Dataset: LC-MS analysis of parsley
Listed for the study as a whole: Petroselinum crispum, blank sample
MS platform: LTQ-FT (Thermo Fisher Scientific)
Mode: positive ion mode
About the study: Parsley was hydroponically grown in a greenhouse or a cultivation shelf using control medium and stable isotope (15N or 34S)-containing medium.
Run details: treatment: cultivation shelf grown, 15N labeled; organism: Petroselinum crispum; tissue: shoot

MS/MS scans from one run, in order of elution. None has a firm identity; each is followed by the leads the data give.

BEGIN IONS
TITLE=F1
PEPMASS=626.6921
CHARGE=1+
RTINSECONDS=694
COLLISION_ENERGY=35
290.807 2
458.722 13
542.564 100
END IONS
Likely inorganic or metal-containing ion.

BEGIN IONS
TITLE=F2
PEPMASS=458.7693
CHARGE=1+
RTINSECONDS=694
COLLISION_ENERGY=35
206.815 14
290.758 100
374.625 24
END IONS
Likely inorganic or metal-containing ion. A better scan would help confirm this.

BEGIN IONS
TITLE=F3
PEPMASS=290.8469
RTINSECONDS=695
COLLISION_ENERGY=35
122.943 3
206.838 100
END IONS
Likely inorganic or metal-containing ion.

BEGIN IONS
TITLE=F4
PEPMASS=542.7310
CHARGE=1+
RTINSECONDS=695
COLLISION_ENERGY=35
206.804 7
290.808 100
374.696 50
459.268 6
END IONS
Likely inorganic or metal-containing ion.

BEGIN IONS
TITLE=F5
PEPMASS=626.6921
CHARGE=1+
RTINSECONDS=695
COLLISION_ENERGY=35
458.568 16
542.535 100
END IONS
Likely inorganic or metal-containing ion. A better scan would help confirm this.

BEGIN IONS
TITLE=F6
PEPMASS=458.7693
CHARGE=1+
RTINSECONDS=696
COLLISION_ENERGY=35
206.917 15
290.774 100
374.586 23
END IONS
Likely inorganic or metal-containing ion. A better scan would help confirm this.

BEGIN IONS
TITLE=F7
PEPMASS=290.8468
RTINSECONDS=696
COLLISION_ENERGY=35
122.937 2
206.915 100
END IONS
Likely inorganic or metal-containing ion. A better scan would help confirm this.

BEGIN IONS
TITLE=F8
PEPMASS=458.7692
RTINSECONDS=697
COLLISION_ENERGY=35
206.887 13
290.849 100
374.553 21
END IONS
Likely inorganic or metal-containing ion. A better scan would help confirm this.

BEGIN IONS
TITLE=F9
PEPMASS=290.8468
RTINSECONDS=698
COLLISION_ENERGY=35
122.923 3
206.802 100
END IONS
Likely inorganic or metal-containing ion. A better scan would help confirm this.

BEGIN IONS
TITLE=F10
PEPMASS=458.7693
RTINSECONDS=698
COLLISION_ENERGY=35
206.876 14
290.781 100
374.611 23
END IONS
Likely inorganic or metal-containing ion. A better scan would help confirm this.

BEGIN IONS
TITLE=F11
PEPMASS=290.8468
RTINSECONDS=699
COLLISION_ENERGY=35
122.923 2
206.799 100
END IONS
Likely inorganic or metal-containing ion. A better scan would help confirm this.

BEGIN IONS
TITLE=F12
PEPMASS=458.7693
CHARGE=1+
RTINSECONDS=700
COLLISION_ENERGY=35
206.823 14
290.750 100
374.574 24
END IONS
Likely inorganic or metal-containing ion. A better scan would help confirm this.

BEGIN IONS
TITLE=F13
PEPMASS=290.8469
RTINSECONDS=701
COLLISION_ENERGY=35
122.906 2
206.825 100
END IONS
Likely inorganic or metal-containing ion. A better scan would help confirm this.

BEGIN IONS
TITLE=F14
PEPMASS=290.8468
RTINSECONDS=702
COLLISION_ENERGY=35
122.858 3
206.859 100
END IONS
Likely inorganic or metal-containing ion. A better scan would help confirm this.

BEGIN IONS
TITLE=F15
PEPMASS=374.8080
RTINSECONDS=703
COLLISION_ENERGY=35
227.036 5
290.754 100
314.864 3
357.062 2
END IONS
Likely inorganic or metal-containing ion.

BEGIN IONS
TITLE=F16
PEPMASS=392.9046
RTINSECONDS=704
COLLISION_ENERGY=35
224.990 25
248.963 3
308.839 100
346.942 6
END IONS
Likely inorganic or metal-containing ion.

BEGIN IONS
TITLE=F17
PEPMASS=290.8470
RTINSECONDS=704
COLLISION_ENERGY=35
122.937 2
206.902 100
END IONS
Likely inorganic or metal-containing ion. A better scan would help confirm this.

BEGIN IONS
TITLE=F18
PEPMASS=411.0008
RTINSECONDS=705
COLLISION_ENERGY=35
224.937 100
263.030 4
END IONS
Likely inorganic or metal-containing ion.

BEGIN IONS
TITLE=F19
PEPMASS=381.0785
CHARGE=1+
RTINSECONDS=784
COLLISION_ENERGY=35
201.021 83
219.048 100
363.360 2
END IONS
Likely inorganic or metal-containing ion. A better scan would help confirm this.

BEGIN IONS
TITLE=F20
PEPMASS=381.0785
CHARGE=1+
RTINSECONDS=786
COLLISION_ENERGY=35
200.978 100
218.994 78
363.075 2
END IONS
Likely inorganic or metal-containing ion. A better scan would help confirm this.

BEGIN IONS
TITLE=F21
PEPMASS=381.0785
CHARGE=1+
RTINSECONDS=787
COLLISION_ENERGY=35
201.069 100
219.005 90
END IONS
Likely inorganic or metal-containing ion. A better scan would help confirm this.

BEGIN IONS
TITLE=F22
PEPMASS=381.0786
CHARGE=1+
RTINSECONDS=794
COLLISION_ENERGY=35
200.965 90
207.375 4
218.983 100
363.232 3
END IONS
Likely inorganic or metal-containing ion. A better scan would help confirm this.

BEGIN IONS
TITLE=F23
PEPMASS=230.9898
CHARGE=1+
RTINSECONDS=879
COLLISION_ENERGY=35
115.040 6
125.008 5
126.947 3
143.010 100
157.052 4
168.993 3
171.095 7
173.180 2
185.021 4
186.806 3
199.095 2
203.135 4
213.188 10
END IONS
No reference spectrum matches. Ranked ion formulas (unconfirmed): C4H8O9P+ 0.30.

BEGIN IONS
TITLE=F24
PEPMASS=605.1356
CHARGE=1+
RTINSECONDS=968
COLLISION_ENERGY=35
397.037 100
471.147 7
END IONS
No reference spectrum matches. Ranked ion formulas (unconfirmed): C16H35N2O18P2+ 0.16.

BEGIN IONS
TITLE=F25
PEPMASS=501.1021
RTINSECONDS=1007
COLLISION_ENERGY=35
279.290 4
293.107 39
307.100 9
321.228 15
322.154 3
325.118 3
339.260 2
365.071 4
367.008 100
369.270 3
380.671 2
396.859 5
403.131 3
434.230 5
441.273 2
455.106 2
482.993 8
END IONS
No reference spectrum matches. Ranked ion formulas (unconfirmed): C18H22N4O11P+ 0.57. Top candidate: [M+H]+ of C18H21N4O11P.
